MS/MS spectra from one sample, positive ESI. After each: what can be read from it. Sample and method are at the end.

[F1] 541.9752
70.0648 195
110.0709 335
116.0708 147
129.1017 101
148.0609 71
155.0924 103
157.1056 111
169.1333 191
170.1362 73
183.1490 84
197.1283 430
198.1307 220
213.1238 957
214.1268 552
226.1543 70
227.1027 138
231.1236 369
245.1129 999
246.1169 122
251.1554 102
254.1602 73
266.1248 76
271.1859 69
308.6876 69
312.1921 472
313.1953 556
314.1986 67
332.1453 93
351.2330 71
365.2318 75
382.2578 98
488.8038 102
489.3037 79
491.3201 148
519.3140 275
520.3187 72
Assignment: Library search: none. No formula scored well. Small ions: 155.0924 C6H11N4O+, 148.0609 C5H10NO4+, 116.0708 C5H10NO2+, 110.0709 C5H8N3+, 70.0648 C4H8N+. Commonly read as 110.0709 (histidine immonium), 70.0648 (proline immonium), though other structures fit. Eluted at 0.7 min.

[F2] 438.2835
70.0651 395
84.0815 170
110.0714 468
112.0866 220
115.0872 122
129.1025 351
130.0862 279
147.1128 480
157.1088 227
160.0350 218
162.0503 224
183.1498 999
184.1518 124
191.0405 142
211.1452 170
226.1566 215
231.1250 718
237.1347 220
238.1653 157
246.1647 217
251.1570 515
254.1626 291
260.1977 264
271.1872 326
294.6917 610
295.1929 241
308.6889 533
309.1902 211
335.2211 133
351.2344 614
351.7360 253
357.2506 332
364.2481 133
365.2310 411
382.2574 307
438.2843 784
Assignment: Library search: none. No formula scored well. Small ions: 157.1088 C6H13N4O+, 147.1128 C6H15N2O2+, 130.0862 C6H12NO2+, 129.1025 C6H13N2O+, 115.0872 C5H11N2O+, 112.0866 C5H10N3+, 110.0714 C5H8N3+, 84.0815 C5H10N+, 70.0651 C4H8N+. Commonly read as 110.0714 (histidine immonium), 84.0815 (lysine or pipecolate immonium), 70.0651 (proline immonium), though other structures fit. Eluted at 0.3 min.

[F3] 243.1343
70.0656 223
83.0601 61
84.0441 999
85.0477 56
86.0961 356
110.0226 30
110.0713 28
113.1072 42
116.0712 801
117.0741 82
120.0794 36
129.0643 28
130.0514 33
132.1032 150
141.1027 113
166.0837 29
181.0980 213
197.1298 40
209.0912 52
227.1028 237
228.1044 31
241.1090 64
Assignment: Likely formula C11H18N2O4 ([M+H]+, ion C11H19N2O4+). Likely class: Carboxylic acids and derivatives. Confidence 0.81. Eluted at 0.7 min.
Peak assignments: 70.0656 C4H8N+ (C7H11NO4 lost); 83.0601 C4H7N2+ (C7H12O4 lost); 84.0441 C4H6NO+ (C7H13NO3 lost); 86.0961 C5H12N+ (C6H7NO4 lost); 113.1072 C6H13N2+ (C5H6O4 lost); 116.0712 C5H10NO2+ (C6H9NO2 lost); 141.1027 C7H13N2O+ (C4H6O3 lost); 181.0980 C9H13N2O2+ (C2H6O2 lost); 227.1028 C10H15N2O4+ (CH4 lost)

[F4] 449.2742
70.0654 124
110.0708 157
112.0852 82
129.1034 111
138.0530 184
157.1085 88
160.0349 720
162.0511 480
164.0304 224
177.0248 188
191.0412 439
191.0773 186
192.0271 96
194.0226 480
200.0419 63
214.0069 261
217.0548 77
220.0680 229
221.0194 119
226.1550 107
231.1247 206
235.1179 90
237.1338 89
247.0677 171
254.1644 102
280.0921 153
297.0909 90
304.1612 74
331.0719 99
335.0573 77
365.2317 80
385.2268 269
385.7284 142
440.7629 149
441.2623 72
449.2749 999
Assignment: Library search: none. No formula scored well. Small ions: 157.1085 C6H13N4O+, 110.0708 C5H8N3+, 70.0654 C4H8N+. Commonly read as 110.0708 (histidine immonium), 70.0654 (proline immonium), though other structures fit. Eluted at 0.3 min.

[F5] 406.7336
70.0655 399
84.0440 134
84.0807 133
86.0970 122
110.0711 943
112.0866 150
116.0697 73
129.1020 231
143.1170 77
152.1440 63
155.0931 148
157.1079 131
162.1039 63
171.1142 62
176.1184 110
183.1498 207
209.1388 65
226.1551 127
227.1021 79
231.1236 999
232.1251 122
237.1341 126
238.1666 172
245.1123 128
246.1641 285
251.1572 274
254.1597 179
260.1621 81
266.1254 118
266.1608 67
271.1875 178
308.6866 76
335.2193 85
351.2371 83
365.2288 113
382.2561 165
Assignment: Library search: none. No formula scored well. Small ions: 157.1079 C6H13N4O+, 155.0931 C6H11N4O+, 152.1440 C10H18N+, 129.1020 C6H13N2O+, 112.0866 C5H10N3+, 110.0711 C5H8N3+, 86.0970 C5H12N+, 84.0807 C5H10N+, 84.0440 C4H6NO+, 70.0655 C4H8N+. Commonly read as 110.0711 (histidine immonium), 70.0655 (proline immonium), though other structures fit. Eluted at 0.7 min.

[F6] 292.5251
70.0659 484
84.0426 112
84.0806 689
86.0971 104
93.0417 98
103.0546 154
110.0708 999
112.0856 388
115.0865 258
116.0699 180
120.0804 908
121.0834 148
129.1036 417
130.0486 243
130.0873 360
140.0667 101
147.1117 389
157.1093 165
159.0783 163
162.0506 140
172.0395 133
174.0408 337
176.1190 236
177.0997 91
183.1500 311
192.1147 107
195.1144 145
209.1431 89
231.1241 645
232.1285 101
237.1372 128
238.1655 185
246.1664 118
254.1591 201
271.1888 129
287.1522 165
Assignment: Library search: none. No formula scored well. Small ions: 84.0806 C5H10N+. Commonly read as 84.0806 (lysine or pipecolate immonium), though other structures fit. Eluted at 0.4 min.

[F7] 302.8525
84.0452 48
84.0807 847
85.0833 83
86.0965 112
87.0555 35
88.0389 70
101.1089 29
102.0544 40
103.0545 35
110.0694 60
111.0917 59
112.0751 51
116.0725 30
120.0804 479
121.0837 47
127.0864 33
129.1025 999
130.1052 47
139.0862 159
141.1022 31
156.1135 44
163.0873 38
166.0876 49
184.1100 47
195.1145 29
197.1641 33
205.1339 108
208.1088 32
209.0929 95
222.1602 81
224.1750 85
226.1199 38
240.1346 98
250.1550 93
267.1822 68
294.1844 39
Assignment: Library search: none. No formula scored well. Small ions: 88.0389 C3H6NO2+, 86.0965 C5H12N+, 84.0807 C5H10N+. Commonly read as 84.0807 (lysine or pipecolate immonium), though other structures fit. Eluted at 0.8 min.

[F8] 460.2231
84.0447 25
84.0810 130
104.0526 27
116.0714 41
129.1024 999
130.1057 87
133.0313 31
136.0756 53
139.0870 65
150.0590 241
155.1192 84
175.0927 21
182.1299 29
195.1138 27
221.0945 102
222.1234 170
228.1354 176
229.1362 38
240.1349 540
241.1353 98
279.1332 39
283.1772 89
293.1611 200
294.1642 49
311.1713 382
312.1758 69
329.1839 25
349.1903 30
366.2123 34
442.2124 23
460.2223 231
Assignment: Likely formula C19H33N5O6S ([M+H]+, ion C19H34N5O6S+). Confidence 0.88. Eluted at 1.0 min.
Peak assignments: 84.0810 C5H10N+; 116.0714 C5H10NO2+; 129.1024 C6H13N2O+; 136.0756 C8H10NO+; 139.0870 C7H11N2O+; 150.0590 C5H12NO2S+; 222.1234 C11H16N3O2+; 240.1349 C11H18N3O3+; 283.1772 C13H23N4O3+ (C6H11NO3S lost); 293.1611 C14H21N4O3+ (C5H13NO3S lost); 311.1713 C14H23N4O4+ (C5H11NO2S lost); 460.2223 C19H34N5O6S+ (precursor)
Ranked candidates for C19H33N5O6S [M+H]+: CSCCC(NC(=O)C(C)NC(=O)C(CCCCN)NC(=O)C1CCC(=O)N1)C(=O)O (in silico) (0.15); other (0.85)

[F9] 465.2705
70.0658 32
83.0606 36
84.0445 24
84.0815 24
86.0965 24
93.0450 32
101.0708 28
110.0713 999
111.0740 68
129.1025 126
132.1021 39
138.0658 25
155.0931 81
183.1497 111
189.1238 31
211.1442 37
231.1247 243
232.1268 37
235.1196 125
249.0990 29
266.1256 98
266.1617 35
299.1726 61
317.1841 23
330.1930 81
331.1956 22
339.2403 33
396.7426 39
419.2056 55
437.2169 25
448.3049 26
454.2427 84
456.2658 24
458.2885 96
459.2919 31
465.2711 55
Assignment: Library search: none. No formula scored well. Small ions: 155.0931 C6H11N4O+, 129.1025 C6H13N2O+, 110.0713 C5H8N3+. Commonly read as 110.0713 (histidine immonium), though other structures fit. Eluted at 0.5 min.

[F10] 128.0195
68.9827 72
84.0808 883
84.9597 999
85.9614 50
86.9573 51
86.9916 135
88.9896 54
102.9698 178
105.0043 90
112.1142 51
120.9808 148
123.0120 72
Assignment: Reads as inorganic or metal-containing ion. Confidence 0.80. Eluted at 0.2 min.

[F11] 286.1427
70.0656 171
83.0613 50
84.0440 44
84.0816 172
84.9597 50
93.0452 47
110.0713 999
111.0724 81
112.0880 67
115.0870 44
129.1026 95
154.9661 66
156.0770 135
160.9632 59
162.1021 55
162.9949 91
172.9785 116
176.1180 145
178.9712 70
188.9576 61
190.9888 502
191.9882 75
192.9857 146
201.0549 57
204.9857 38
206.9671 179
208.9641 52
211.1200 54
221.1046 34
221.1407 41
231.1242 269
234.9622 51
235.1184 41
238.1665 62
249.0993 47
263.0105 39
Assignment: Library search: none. No formula scored well. Small ions: 162.1021 C9H12N3+, 129.1026 C6H13N2O+, 110.0713 C5H8N3+, 70.0656 C4H8N+. Commonly read as 110.0713 (histidine immonium), 70.0656 (proline immonium), though other structures fit. Eluted at 0.2 min.

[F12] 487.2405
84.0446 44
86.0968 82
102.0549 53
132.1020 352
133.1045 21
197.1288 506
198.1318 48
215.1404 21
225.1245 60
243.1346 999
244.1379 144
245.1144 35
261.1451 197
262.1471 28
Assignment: Best ion formula, uncertain: C21H35N4O9+. Confidence 0.82. Eluted at 0.9 min.
Peak assignments: 84.0446 C4H6NO+; 86.0968 C5H12N+; 102.0549 C4H8NO2+; 132.1020 C6H14NO2+; 197.1288 C10H17N2O2+; 243.1346 C11H19N2O4+; 261.1451 C11H21N2O5+

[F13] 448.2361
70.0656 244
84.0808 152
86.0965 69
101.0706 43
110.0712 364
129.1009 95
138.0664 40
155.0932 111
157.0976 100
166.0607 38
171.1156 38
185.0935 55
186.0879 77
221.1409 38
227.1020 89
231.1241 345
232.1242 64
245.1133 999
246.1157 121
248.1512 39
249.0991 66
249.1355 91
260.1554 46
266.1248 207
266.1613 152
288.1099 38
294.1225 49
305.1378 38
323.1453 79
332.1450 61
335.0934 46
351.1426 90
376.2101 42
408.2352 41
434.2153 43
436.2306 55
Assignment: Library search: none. No formula scored well. Small ions: 157.0976 C7H13N2O2+, 155.0932 C6H11N4O+, 110.0712 C5H8N3+, 86.0965 C5H12N+, 84.0808 C5H10N+, 70.0656 C4H8N+. Commonly read as 110.0712 (histidine immonium), 84.0808 (lysine or pipecolate immonium), 70.0656 (proline immonium), though other structures fit. Eluted at 1.0 min.

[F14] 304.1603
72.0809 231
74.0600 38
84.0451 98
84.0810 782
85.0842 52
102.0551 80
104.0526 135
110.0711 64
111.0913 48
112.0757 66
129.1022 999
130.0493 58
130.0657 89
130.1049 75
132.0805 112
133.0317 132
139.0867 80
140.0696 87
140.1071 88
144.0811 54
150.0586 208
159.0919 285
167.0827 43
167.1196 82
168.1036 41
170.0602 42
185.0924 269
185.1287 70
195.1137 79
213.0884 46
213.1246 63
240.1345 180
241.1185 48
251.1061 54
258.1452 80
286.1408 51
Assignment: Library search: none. No formula scored well. Small ions: 159.0919 C10H11N2+, 139.0867 C7H11N2O+, 129.1022 C6H13N2O+, 110.0711 C5H8N3+, 102.0551 C4H8NO2+, 84.0810 C5H10N+, 84.0451 C4H6NO+, 72.0809 C4H10N+. Commonly read as 159.0919 (tryptophan immonium), 84.0810 (lysine or pipecolate immonium), though other structures fit. Eluted at 1.0 min.

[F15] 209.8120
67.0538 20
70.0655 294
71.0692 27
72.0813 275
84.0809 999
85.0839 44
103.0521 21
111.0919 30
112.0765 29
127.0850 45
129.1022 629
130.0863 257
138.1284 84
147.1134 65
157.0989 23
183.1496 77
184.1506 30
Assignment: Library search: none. No formula scored well. Eluted at 0.9 min.

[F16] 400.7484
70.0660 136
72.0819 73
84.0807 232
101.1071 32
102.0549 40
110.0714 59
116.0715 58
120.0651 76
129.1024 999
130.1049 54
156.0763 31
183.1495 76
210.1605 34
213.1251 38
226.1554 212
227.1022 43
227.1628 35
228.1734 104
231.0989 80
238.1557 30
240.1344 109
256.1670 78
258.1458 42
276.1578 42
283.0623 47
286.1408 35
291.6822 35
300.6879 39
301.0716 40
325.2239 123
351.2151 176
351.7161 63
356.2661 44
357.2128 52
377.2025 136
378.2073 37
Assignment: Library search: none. No formula scored well. Small ions: 129.1024 C6H13N2O+, 120.0651 C4H10NO3+, 110.0714 C5H8N3+, 84.0807 C5H10N+. Commonly read as 84.0807 (lysine or pipecolate immonium), though other structures fit. Eluted at 0.8 min.

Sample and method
Source given for the study: food metagenome
MS platform: maXis
Preparation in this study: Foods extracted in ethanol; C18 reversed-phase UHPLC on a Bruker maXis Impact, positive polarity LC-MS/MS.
This injection: material: food; extract: ethanol; dose: 1x dilution; method: C18 RP-UHPLC, positive mode, maXis Impact
Study: FOOD Project - Plate 1
MassIVE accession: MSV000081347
